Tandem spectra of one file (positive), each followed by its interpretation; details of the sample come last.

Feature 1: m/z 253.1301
60.045:4 70.065:5[C4H8N+] 88.039:4[C3H6NO2+] 110.072:100[C5H8N3+] 116.071:12[C5H10NO2+] 130.050:4 138.066:8[C6H8N3O+] 156.077:19[C6H10N3O2+ loss of C5H7NO] 166.053:10[C11H6N2+•] 189.087:15 235.120:73[C11H15N4O2+ loss of H2O] 253.130:25[C11H17N4O3+ (precursor)]
Interpretation: [M+H]+ of C11H16N4O3; a weak lead is Histidylproline, NC(Cc1c[nH]cn1)C(=O)N1CCCC1C(=O)O or something close to it. Likely class: Carboxylic acids and derivatives. tR 9.4 min. CE 30.
Candidates for C11H16N4O3 [M+H]+, with the chance of each: 0.53 Histidylproline, NC(Cc1c[nH]cn1)C(=O)N1CCCC1C(=O)O | 0.03 Pro-His, O=C(O)C(Cc1cnc[nH]1)NC(=O)C1CCCN1 | 0.44 not listed

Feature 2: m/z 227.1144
110.072:100[C5H8N3+] 138.066:5[C6H8N3O+ loss of C3H7NO2] 156.077:4[C6H10N3O2+ loss of C3H5NO] 181.109:5[C8H13N4O+ loss of CH2O2] 209.104:13[C9H13N4O2+ loss of H2O] 227.115:28[C9H15N4O3+ (precursor)]
Interpretation: [M+H]+ of C9H14N4O3; a weak lead is CC(NC(=O)C(N)Cc1cnc[nH]1)C(=O)O or something close to it. Likely class: Carboxylic acids and derivatives. tR 9.4 min. CE 30.

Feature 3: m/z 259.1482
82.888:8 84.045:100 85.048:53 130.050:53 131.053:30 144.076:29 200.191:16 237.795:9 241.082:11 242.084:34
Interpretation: Low-mass fragments fit 84.045 C4H6NO+. Often a marker: 84.045 (glutamate or glutamine fragment); isomers are possible. tR 9.5 min. CE 30.

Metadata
Species: Homo sapiens
Instrument: Thermo Q Exactive Plus Orbitrap
Method: HILIC, positive mode
Material: jejunum lumen supernatant
Time: time point 12
Sample: factor: Time point 12
Dataset: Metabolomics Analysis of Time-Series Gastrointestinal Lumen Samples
